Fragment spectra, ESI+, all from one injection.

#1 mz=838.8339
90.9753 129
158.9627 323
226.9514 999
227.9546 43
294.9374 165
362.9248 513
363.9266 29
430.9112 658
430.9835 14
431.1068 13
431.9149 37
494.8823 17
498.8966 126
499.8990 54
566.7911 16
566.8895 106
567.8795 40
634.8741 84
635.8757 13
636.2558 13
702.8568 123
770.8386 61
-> Likely salt cluster ion: C12H8O20F6Na11+. Confidence 0.89. Eluted at 65 s.

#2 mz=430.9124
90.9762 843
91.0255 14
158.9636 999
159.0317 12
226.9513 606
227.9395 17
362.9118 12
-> Likely salt cluster ion: C6H6O12Na7+. Confidence 0.84. Eluted at 65 s.

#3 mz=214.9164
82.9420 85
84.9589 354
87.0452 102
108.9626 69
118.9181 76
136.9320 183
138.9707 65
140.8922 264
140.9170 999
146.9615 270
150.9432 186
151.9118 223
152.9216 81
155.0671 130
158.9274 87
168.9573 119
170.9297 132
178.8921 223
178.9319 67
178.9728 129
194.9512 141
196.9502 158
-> Reads as inorganic or metal-containing ion. Confidence 0.65. Eluted at 39 s.

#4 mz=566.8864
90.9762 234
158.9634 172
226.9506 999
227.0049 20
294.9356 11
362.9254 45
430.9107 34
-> Reads as inorganic or metal-containing ion. Confidence 0.80. Eluted at 65 s.

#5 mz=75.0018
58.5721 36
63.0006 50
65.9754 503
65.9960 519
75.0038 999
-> Reads as inorganic or metal-containing ion. This scan alone may not settle the call. Confidence 0.75. Eluted at 49 s.

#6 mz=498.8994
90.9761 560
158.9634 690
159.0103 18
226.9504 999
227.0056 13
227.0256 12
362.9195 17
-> Likely salt cluster ion: C7H3O10F6Na6+. Confidence 0.96. Eluted at 65 s.

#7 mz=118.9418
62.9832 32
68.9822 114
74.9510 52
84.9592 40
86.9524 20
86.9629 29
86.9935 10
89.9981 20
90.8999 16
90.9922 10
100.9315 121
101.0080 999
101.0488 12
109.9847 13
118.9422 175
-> Reads as inorganic or metal-containing ion. Confidence 0.80. Eluted at 44 s.

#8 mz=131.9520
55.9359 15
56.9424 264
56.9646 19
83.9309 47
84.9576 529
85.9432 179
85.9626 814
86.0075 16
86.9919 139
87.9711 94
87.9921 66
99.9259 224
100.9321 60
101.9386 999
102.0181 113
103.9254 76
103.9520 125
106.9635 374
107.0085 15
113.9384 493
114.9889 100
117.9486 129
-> Reads as inorganic or metal-containing ion. Confidence 0.80. Eluted at 41 s.

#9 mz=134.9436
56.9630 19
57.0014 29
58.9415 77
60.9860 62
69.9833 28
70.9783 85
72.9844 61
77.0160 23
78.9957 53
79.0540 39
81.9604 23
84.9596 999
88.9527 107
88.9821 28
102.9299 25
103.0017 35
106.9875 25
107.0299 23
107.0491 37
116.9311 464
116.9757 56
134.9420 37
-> Reads as inorganic or metal-containing ion. Confidence 0.80. Eluted at 40 s.

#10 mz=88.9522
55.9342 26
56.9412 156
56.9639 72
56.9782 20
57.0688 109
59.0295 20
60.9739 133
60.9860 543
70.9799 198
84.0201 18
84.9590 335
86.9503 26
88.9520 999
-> Reads as inorganic or metal-containing ion. Confidence 0.80. Eluted at 42 s.

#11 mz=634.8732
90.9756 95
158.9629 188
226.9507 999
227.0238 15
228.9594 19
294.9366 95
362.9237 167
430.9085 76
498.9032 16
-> Reads as inorganic or metal-containing ion. Confidence 0.80. Eluted at 65 s.

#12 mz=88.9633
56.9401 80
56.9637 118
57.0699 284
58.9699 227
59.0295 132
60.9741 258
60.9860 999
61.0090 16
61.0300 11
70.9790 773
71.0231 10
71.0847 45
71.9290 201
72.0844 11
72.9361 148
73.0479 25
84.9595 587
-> Reads as inorganic or metal-containing ion. Confidence 0.80. Eluted at 51 s.

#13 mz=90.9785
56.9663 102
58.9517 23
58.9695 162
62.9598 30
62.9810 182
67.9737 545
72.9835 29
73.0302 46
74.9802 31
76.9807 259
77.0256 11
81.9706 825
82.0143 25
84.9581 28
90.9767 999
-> Reads as inorganic or metal-containing ion. Confidence 0.80. Eluted at 50 s.

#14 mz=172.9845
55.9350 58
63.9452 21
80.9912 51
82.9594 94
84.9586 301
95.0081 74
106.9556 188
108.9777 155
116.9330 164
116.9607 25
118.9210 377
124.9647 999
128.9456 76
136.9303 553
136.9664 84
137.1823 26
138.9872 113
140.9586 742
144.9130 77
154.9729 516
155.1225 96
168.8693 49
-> Reads as inorganic or metal-containing ion. Confidence 0.80. Eluted at 55 s.

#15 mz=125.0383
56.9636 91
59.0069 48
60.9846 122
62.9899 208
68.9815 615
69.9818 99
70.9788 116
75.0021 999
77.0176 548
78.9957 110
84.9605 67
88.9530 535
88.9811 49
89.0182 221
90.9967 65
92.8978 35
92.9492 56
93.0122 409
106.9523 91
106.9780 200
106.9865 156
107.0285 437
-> Likely aluminium adduct ion: AlC2H10O4+. Confidence 0.68. Eluted at 42 s.

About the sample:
Organism or sample type: Mus musculus
Mass spectrometer: 6545 Q-TOF LC/MS
Extract: chloroform-methanol-water (1:3:1)
Health: healthy
Material: bronchoalveolar lavage fluid
Latitude and longitude as deposited: 40.00 N, 83.02 W
Treatment: untreated
Title: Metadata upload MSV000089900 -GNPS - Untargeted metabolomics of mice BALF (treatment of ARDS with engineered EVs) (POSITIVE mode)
Tags: BALF, Mouse, ARDS, Extracellular vesicles
MassIVE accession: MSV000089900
